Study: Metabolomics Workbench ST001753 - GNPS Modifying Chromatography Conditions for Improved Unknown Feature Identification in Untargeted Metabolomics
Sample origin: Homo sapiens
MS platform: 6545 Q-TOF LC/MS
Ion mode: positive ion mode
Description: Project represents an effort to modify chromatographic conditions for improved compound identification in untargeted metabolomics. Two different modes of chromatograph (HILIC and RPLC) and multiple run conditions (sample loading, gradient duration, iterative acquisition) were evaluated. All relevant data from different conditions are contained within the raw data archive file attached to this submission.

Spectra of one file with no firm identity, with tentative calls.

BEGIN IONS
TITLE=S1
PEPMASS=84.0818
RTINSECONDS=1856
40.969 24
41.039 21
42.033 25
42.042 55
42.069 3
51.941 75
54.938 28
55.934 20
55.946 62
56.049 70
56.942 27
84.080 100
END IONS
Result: Small ions: 56.049 C3H6N+, 42.033 C2H4N+, 41.039 C3H5+. No confident formula. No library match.

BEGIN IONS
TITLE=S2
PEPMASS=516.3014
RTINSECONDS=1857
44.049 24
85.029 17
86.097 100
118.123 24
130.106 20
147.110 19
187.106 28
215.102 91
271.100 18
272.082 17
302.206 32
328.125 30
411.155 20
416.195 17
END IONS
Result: Small ions: 118.123 C6H16NO+, 86.097 C5H12N+, 85.029 C4H5O2+, 44.049 C2H6N+. No confident formula. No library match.

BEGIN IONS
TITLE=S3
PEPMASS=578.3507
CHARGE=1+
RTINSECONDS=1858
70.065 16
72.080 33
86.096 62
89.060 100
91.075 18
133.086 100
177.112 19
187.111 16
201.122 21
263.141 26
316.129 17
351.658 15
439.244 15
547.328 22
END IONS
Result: Small ions: 133.086 C6H13O3+, 91.075 C4H11O2+, 89.060 C4H9O2+, 86.096 C5H12N+, 72.080 C4H10N+, 70.065 C4H8N+. No confident formula. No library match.

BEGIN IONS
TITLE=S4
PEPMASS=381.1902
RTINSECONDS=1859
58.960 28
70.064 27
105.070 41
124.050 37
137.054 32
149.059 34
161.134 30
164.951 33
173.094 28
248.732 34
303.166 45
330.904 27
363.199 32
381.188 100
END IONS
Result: Small ions: 105.070 C8H9+, 70.064 C4H8N+. No confident formula. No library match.

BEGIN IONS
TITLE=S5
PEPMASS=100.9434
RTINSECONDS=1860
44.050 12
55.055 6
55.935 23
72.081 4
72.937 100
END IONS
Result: No confident formula. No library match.

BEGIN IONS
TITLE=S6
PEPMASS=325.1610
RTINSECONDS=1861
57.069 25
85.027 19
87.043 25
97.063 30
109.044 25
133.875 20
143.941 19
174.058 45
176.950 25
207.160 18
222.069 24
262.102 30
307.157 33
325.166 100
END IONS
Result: Small ions: 57.069 C4H9+. No confident formula. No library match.

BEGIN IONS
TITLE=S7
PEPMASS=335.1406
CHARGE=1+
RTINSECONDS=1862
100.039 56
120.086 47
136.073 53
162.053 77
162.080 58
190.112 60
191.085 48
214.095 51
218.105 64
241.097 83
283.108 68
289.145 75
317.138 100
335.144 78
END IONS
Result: No confident formula. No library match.

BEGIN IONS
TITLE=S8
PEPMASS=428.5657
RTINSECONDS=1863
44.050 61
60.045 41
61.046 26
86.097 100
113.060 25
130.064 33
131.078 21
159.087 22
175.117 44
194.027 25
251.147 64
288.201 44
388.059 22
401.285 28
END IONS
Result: Small ions: 86.097 C5H12N+, 60.045 C2H6NO+, 44.050 C2H6N+. No confident formula. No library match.

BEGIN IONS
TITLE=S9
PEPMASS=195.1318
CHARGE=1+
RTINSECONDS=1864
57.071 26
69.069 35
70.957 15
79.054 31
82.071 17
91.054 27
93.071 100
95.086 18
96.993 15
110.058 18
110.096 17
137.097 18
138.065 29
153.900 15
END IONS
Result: No confident formula. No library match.

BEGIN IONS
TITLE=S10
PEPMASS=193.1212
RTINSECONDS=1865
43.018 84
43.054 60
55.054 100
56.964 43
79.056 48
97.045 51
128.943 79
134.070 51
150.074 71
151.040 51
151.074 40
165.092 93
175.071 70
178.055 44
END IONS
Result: Tentative composition C12H17O2+. The call may need more than this one scan. Some main peaks are unassigned, so the spectrum may be mixed.

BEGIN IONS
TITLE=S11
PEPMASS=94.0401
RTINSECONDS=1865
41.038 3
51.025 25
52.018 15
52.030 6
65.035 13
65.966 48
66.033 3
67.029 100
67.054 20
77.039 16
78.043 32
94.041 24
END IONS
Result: Tentative composition C4H4N3+. The call may need more than this one scan.

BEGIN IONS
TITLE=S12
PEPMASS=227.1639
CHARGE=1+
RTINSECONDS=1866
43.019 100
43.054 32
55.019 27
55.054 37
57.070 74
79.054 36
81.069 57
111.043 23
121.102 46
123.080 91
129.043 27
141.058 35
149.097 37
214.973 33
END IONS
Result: Small ions: 121.102 C9H13+, 79.054 C6H7+, 57.070 C4H9+, 55.054 C4H7+, 43.054 C3H7+, 43.019 C2H3O+. No confident formula. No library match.

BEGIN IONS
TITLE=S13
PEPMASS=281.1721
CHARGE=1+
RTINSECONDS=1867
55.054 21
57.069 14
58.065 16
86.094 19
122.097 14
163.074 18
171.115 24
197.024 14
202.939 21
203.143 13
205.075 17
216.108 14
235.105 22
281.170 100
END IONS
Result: Small ions: 58.065 C3H8N+, 57.069 C4H9+, 55.054 C4H7+. No confident formula. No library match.

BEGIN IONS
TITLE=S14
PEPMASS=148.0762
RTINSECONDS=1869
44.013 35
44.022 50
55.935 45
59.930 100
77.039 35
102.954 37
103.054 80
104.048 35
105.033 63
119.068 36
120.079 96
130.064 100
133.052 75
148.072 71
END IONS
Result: Precursor loses CH3NO to 103.054. Small ions: 103.054 C8H7+, 77.039 C6H5+. No confident formula. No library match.

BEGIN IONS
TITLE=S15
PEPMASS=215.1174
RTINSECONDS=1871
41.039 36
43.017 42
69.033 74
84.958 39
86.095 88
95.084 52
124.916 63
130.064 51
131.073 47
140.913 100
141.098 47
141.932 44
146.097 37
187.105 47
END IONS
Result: Tentative composition C13H15N2O+. Some main peaks are unassigned, so the spectrum may be mixed.

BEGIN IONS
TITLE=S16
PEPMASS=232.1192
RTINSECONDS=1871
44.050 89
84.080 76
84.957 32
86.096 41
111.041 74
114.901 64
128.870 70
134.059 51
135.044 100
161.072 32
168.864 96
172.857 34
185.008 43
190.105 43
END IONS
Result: Small ions: 86.096 C5H12N+, 84.080 C5H10N+, 44.050 C2H6N+. No confident formula. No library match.

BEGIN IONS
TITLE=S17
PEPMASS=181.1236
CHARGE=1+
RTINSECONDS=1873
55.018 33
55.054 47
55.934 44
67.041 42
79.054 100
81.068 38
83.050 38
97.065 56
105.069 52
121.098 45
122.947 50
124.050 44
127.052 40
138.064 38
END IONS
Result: Tentative composition C11H17O2+. Some main peaks are unassigned, so the spectrum may be mixed.

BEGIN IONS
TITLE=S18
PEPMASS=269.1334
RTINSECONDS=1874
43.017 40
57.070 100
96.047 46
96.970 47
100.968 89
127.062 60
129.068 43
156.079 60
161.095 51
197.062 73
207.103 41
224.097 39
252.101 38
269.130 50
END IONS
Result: Small ions: 57.070 C4H9+, 43.017 C2H3O+. No confident formula. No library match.

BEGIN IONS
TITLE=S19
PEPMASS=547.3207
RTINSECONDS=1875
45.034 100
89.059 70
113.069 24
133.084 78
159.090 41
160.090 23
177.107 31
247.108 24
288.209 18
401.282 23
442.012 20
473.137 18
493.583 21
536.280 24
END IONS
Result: Small ions: 89.059 C4H9O2+, 45.034 C2H5O+. No confident formula. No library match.

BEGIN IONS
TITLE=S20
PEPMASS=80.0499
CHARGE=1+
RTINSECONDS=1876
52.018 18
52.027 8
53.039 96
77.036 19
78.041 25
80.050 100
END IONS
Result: Tentatively Pyridine, c1ccncc1 or a related isomer (C5H5N, [M+H]+). (p = 0.64).
Structure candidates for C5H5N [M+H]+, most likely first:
- 35% Pyridine, c1ccncc1
- 9% 2-ethenylazete, C=CC1=CC=N1
- 5% azafulvene, C=C1C=CC=N1
- 51% other
Peak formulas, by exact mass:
- 52.018 C3H2N+
- 53.039 C4H5+
- 80.050 precursor

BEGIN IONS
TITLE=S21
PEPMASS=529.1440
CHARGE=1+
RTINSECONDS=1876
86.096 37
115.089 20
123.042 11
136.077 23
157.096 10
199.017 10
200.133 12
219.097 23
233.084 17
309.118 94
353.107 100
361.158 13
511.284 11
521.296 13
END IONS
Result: Small ions: 136.077 C8H10NO+, 86.096 C5H12N+. No confident formula. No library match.

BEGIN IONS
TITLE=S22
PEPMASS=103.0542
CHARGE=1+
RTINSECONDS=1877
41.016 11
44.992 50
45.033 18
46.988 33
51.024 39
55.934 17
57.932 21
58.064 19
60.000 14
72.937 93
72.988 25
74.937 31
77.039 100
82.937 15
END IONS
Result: Tentative composition C8H7+. The call may need more than this one scan. Some main peaks are unassigned, so the spectrum may be mixed.

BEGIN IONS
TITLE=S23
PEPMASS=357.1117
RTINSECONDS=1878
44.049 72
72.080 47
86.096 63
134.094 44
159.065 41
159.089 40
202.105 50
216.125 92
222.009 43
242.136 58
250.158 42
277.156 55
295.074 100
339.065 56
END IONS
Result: Small ions: 86.096 C5H12N+, 72.080 C4H10N+, 44.049 C2H6N+. No confident formula. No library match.

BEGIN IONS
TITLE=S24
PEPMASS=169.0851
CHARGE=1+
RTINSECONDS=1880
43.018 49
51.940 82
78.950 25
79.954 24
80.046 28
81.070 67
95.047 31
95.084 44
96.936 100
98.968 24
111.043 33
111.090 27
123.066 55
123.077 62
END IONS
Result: Precursor loses C2H2O3 to 95.084. Small ions: 81.070 C6H9+, 43.018 C2H3O+. No confident formula. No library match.

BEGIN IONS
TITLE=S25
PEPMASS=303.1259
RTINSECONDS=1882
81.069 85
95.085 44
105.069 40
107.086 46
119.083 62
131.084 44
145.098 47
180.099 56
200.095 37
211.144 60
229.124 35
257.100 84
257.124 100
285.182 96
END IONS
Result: Tentative composition C14H23O5S+. Some main peaks are unassigned, so the spectrum may be mixed.

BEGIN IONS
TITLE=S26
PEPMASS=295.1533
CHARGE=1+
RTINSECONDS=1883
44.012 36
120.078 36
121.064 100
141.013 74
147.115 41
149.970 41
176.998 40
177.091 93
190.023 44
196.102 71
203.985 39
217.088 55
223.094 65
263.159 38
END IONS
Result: No confident formula. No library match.

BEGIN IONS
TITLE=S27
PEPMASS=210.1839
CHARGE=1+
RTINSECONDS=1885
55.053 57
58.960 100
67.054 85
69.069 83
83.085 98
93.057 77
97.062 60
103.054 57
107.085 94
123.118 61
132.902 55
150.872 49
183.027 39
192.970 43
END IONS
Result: Small ions: 107.085 C8H11+, 83.085 C6H11+, 69.069 C5H9+, 67.054 C5H7+, 55.053 C4H7+. No confident formula. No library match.

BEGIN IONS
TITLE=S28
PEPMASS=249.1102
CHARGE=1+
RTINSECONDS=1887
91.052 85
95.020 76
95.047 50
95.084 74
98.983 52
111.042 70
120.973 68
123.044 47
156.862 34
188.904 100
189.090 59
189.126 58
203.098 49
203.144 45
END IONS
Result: Tentative composition C12H18NaO4+.

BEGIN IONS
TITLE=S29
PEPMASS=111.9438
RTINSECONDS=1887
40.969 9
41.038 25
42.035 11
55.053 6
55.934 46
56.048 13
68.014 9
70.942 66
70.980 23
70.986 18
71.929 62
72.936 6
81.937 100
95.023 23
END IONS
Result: Likely inorganic or metal-containing ion. (p = 0.80)
